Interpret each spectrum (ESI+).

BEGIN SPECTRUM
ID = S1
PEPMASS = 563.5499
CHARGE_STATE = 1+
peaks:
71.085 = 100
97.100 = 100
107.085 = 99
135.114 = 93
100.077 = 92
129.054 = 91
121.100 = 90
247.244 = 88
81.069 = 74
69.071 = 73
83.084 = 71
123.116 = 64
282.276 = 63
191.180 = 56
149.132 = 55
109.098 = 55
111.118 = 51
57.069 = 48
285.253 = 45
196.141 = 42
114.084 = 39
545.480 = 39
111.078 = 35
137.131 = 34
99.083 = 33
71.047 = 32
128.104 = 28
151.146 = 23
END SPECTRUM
Composition C36H71N2O2+; not identified further. A better scan would help confirm this. It comes off at 1741 s.
Peak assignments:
57.069 = C4H9+
69.071 = C5H9+
71.047 = C4H7O+
71.085 = C5H11+
81.069 = C6H9+
83.084 = C6H11+
97.100 = C7H13+
100.077 = C5H10NO+
107.085 = C8H11+
111.078 = C7H11O+
111.118 = C8H15+
121.100 = C9H13+
123.116 = C9H15+
135.114 = C5H15N2O2+
137.131 = C10H17+
149.132 = C11H17+
151.146 = C11H19+
191.180 = C14H23+
247.244 = C18H31+
282.276 = C18H36NO+
285.253 = C16H33N2O2+

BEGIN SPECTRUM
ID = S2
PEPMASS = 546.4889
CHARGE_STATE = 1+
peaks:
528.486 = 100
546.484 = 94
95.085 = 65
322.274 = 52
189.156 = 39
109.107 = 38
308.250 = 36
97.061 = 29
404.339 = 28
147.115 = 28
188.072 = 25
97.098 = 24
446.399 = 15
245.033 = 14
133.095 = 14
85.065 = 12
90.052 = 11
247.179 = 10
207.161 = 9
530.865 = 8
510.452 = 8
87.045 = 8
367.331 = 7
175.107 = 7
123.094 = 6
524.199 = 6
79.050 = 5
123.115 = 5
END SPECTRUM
Ion formula probably C35H64NO3+. A better scan would help confirm this. It comes off at 1742 s.

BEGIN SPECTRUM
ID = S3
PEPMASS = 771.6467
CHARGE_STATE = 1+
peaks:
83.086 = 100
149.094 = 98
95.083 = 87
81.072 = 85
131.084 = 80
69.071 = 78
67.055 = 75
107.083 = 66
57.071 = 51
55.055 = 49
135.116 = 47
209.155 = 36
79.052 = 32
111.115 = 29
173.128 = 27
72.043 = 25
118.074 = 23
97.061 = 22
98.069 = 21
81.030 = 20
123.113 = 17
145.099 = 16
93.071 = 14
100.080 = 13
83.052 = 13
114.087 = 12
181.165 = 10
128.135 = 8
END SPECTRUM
By mass alone: 93.071 C7H9+, 83.086 C6H11+, 72.043 C3H6NO+, 69.071 C5H9+, 67.055 C5H7+, 57.071 C4H9+, 55.055 C4H7+. It comes off at 1762 s.

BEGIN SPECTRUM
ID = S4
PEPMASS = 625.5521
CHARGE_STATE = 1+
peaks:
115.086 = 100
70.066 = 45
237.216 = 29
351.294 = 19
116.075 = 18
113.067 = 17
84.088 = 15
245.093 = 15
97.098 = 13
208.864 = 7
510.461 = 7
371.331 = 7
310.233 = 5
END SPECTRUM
Likely formula C37H72N2O5 ([M+H]+, ion C37H73N2O5+). A better scan would help confirm this. It comes off at 1782 s.
Peak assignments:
70.066 = C4H8N+
115.086 = C5H11N2O+
510.461 = C35H60NO+
Ranked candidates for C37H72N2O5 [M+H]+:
Ornithine-containing lipid, CC(C)CCCCCCCCCCCC(=O)OC(CCCCCCCCCCCC(C)C)CC(=O)NC(CCCN)C(=O)O: 12%
5-amino-2-(9-decanoyloxydocosanoylamino)pentanoic acid, CCCCCCCCCCCCCC(CCCCCCCC(=O)NC(CCCN)C(=O)O)OC(=O)CCCCCCCCC: 3%
CCCCCCCCCCCCCCCC(=O)OC(CCCCCCCC)CCCCCCC(=O)NC(CCCN)C(=O)O: 3%
something else: 82%

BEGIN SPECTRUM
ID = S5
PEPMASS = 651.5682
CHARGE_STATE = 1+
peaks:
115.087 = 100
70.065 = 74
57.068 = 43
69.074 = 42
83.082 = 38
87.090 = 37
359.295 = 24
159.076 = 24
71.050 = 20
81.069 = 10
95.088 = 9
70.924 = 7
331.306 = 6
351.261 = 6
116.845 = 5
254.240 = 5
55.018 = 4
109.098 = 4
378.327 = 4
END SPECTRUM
[M+H]+ of C39H74N2O5; a weak lead is CCCCCCCCC=CCCCCCCCCCC(=O)OC(CCCCCC)CCCCCCC(=O)NC(CCCN)C(=O)O or something close to it. It comes off at 1747 s.
Peak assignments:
55.018 = C3H3O+
57.068 = C4H9+
70.065 = C4H8N+
71.050 = C4H7O+
81.069 = C6H9+
115.087 = C5H11N2O+
159.076 = C6H11N2O3+
351.261 = C20H35N2O3+
Ranked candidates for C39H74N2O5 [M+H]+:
CCCCCCCCC=CCCCCCCCCCC(=O)OC(CCCCCC)CCCCCCC(=O)NC(CCCN)C(=O)O: 18%
CCCCCCCCCCC=CCCCCCCCCCCCC(=O)OC(CCC)CCCCCC(=O)NC(CCCN)C(=O)O: 11%
CCCCCCCCCC=CCCCCCCCCCC(=O)OC(CCCCCC)CCCCCC(=O)NC(CCCN)C(=O)O: 6%
CCCCCCCCCCC=CCCCC(CCCCCCCC(=O)NC(CCCN)C(=O)O)OC(=O)CCCCCCCCC: 5%
CCCCCCC=CCCCCCCCC(=O)OC(CCCCCCCCC)CCCCCCCC(=O)NC(CCCN)C(=O)O: 5%
something else: 55%

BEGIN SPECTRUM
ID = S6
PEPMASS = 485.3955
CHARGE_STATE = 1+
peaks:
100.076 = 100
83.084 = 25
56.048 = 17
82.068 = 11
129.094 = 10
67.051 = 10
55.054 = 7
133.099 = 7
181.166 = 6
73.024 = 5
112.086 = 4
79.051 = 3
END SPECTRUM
By mass alone: 83.084 C6H11+, 56.048 C3H6N+, 55.054 C4H7+. It comes off at 1772 s.

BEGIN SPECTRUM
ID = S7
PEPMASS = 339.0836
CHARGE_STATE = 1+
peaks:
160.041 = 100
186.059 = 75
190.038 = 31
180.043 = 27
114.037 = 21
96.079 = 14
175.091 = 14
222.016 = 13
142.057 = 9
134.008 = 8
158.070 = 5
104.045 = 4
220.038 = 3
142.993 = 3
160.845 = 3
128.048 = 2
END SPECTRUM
[M+H]+ of C15H18N2O3S2; a weak lead is Pyochelin Methyl Ester, COC(=O)C1CSC(C2CSC(c3ccccc3O)=N2)N1C or something close to it. It comes off at 1795 s.
Peak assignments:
96.079 = C6H10N+
114.037 = C5H8NS+
134.008 = C4H8NS2+
175.091 = C7H15N2OS+
186.059 = C8H12NO2S+
Ranked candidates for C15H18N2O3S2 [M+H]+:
Pyochelin Methyl Ester, COC(=O)C1CSC(C2CSC(c3ccccc3O)=N2)N1C: 21%
Thiazostatin B, CN1C(C2CSC(c3ccccc3O)=N2)SCC1(C)C(=O)O: 21%
something else: 58%

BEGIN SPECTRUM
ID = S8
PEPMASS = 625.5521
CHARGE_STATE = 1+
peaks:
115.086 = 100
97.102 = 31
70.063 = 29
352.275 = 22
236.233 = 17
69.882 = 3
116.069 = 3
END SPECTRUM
Likely formula C37H72N2O5 ([M+H]+, ion C37H73N2O5+). It comes off at 1802 s.
Peak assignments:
97.102 = C7H13+
115.086 = C5H11N2O+
Ranked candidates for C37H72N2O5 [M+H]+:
Ornithine-containing lipid, CC(C)CCCCCCCCCCCC(=O)OC(CCCCCCCCCCCC(C)C)CC(=O)NC(CCCN)C(=O)O: 13%
5-amino-2-(9-decanoyloxydocosanoylamino)pentanoic acid, CCCCCCCCCCCCCC(CCCCCCCC(=O)NC(CCCN)C(=O)O)OC(=O)CCCCCCCCC: 3%
CCCCCCCCCCCCCCCC(=O)OC(CCCCCCCC)CCCCCCC(=O)NC(CCCN)C(=O)O: 3%
something else: 81%

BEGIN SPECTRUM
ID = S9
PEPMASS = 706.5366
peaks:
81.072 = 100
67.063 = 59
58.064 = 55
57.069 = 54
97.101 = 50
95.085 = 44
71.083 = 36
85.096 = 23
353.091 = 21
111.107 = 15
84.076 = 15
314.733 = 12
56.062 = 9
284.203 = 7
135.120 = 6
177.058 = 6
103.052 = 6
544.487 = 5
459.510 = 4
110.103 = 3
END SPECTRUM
Likely formula C38H76NO8P ([M+H]+, ion C38H77NO8P+). Likely class: Glycerophospholipids. It comes off at 1755 s.
Peak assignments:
57.069 = C4H9+
58.064 = C3H8N+
81.072 = C6H9+
95.085 = C7H11+
97.101 = C7H13+
284.203 = C19H26NO+
544.487 = C32H67NO3P+
Ranked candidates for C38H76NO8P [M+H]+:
CCCCCCCCCCCCCCCC(=O)OCC(COP(=O)(O)OCCCN)OC(=O)CCCCCCCCCCCCCCC: 14%
PE-NMe(16:0/16:0), CCCCCCCCCCCCCCCC(=O)OCC(COP(=O)(O)OCCNC)OC(=O)CCCCCCCCCCCCCCC: 7%
PE-NMe(18:0/14:0), CCCCCCCCCCCCCCCCCC(=O)OCC(COP(=O)(O)OCCNC)OC(=O)CCCCCCCCCCCCC: 3%
something else: 76%

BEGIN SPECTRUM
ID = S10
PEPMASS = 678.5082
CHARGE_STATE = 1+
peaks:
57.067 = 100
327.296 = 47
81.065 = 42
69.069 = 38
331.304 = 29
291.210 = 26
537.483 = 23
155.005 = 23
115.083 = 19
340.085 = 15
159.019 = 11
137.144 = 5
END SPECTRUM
Ion formula probably C36H73NO8P+. Some main peaks are unassigned, so the spectrum may be mixed. It comes off at 1781 s.

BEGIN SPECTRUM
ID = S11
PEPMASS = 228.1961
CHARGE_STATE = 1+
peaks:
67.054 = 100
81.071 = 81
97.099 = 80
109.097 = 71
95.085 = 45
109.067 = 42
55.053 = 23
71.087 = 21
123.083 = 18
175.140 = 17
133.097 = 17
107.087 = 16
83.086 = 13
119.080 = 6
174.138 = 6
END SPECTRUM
Composition C13H26NO2+; not identified further. A better scan would help confirm this. Some main peaks are unassigned, so the spectrum may be mixed. It comes off at 1758 s.

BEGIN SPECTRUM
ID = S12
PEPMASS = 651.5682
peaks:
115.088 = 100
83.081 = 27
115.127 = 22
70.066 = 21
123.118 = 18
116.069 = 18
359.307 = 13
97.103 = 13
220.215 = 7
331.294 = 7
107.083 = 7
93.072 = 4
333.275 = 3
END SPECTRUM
By mass alone: 123.118 C9H15+, 116.069 C5H10NO2+, 115.088 C5H11N2O+, 97.103 C7H13+, 70.066 C4H8N+. It comes off at 1785 s.

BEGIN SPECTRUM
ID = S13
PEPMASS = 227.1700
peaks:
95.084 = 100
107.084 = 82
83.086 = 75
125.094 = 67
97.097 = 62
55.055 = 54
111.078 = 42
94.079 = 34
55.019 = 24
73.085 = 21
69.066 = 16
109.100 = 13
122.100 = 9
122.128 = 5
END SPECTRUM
Unassigned. It comes off at 1770 s.

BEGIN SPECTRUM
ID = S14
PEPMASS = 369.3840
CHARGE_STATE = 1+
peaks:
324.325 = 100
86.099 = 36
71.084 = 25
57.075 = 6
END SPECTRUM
Likely formula C23H48N2O ([M+H]+, ion C23H49N2O+). It comes off at 1780 s.
Peak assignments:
71.084 = C5H11+
324.325 = C21H42NO+ (loss of C2H7N)
Ranked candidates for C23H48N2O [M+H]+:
Stearamidopropyl dimethylamine, CCCCCCCCCCCCCCCCCC(=O)NCCCN(C)C: 43%
N-[3-(dimethylamino)propyl]-16-methylheptadecanamide, CC(C)CCCCCCCCCCCCCCC(=O)NCCCN(C)C: 20%
something else: 37%

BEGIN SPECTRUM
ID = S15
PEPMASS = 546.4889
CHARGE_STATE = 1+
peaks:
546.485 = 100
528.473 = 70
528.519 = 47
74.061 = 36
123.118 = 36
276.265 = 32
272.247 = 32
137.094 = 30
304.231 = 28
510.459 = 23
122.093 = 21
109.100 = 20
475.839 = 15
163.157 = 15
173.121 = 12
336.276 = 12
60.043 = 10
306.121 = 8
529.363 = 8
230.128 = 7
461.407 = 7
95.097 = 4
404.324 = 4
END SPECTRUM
Ion formula probably C35H64NO3+. A better scan would help confirm this. It comes off at 1786 s.
Peak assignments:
60.043 = C2H6NO+
74.061 = C3H8NO+
109.100 = C8H13+
123.118 = C9H15+
137.094 = C9H13O+
276.265 = C19H34N+
528.473 = C35H62NO2+ (loss of H2O)
546.485 = C35H64NO3+ (precursor)
Ranked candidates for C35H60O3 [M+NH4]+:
CCCCCCCOC(=O)OC1CCC2(C)C(=CCC3C2CCC2(C)C(C(C)CCCC(C)C)CCC32)C1: 9%
CCCCCCCC(=O)OC1CCC2(C)C(=CCC3C2CCC2(C)C(C(C)CCC(O)C(C)C)CCC32)C1: 3%
CCCCCCCCCCCOC(=O)CCC(C)C1CCC2C3CC=C4CC(O)CCC4(C)C3CCC12C: 3%
something else: 85%

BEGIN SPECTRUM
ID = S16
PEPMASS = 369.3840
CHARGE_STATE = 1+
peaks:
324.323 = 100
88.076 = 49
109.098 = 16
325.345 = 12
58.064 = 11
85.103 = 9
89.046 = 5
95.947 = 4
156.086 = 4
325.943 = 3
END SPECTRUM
Ion formula probably C23H49N2O+. It comes off at 1741 s.
Peak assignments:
58.064 = C3H8N+
85.103 = C6H13+
88.076 = C4H10NO+
324.323 = C21H42NO+ (loss of C2H7N)
325.345 = C22H45O+ (loss of CH4N2)
Ranked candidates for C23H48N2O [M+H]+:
Stearamidopropyl dimethylamine, CCCCCCCCCCCCCCCCCC(=O)NCCCN(C)C: 38%
N-[3-(dimethylamino)propyl]-16-methylheptadecanamide, CC(C)CCCCCCCCCCCCCCC(=O)NCCCN(C)C: 11%
N-[1-(dimethylamino)propan-2-yl]octadecanamide, CCCCCCCCCCCCCCCCCC(=O)NC(C)CN(C)C: 4%
something else: 47%

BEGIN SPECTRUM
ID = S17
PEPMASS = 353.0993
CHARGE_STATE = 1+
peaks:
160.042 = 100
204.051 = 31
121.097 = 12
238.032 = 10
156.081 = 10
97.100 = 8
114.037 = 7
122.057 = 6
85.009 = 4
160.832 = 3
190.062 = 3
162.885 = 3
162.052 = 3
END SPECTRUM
Ion formula probably C16H21N2O3S2+. It comes off at 1748 s.
Peak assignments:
97.100 = C7H13+
114.037 = C5H8NS+
121.097 = C4H13N2O2+
156.081 = C11H10N+
160.042 = C6H10NO2S+
204.051 = C8H14NOS2+
238.032 = C14H8NOS+
Ranked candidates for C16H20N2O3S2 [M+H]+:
Watasemycin B, CC1SC(c2ccccc2O)=NC1C1SCC(C)(C(=O)O)N1C: 26%
something else: 74%

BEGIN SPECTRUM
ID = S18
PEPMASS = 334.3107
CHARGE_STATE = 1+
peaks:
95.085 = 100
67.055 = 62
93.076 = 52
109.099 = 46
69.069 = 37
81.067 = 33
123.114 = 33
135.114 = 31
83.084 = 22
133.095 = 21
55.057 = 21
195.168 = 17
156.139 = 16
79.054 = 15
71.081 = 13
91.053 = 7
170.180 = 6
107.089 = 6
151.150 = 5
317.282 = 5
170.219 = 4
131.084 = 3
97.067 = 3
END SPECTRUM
Ion formula probably C22H40NO+. A better scan would help confirm this. It comes off at 1770 s.
Peak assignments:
67.055 = C5H7+
69.069 = C5H9+
79.054 = C6H7+
83.084 = C6H11+
91.053 = C7H7+
95.085 = C7H11+
109.099 = C8H13+
156.139 = C9H18NO+
317.282 = C22H37O+ (loss of NH3)

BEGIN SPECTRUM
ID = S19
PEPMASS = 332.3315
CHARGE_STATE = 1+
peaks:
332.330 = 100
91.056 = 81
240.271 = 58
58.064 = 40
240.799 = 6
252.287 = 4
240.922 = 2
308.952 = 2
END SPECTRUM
[M]+ of C23H42N; a weak lead is Benzyl-dimethyl-tetradecylammonium, CCCCCCCCCCCCCC[N+](C)(C)Cc1ccccc1 or something close to it. Likely class: Benzene and substituted derivatives. It comes off at 1762 s.
Peak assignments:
58.064 = C3H8N+
91.056 = C7H7+
240.271 = C16H34N+ (loss of C7H8)
332.330 = C23H42N+ (precursor)
Ranked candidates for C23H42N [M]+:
Benzyl-dimethyl-tetradecylammonium, CCCCCCCCCCCCCC[N+](C)(C)Cc1ccccc1: 69%
something else: 31%

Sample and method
Species: Streptomyces sp.
Acquired on: 6530A Q-TOF LC/MS
Latitude and longitude as deposited: 18.06 N, 89.48 W
Study: Mexican Actinobacterial Isolates
